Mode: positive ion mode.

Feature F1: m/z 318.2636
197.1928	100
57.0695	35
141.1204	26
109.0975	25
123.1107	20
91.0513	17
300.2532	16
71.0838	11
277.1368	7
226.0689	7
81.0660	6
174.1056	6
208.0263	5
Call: Best ion formula, uncertain: C17H36NO4+. Some main peaks are unassigned, so the spectrum may be mixed. Retention 1326 s.

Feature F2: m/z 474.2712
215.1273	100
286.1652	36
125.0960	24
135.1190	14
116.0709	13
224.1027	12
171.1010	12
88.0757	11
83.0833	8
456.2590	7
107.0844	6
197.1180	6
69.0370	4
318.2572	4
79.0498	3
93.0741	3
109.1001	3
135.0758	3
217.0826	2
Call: Small ions: 116.0709 C5H10NO2+, 88.0757 C4H10NO+. Retention 1339 s.

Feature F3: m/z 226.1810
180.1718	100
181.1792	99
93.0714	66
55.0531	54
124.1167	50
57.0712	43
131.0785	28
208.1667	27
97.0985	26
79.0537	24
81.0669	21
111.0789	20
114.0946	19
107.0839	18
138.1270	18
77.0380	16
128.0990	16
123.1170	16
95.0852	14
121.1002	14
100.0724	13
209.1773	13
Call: The ion is C13H24NO2+. Some main peaks are unassigned, so the spectrum may be mixed. Retention 1343 s.

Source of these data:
Mass spectrometer: 6530A Q-TOF LC/MS
Sample metadata: run type: pooled QC
Project: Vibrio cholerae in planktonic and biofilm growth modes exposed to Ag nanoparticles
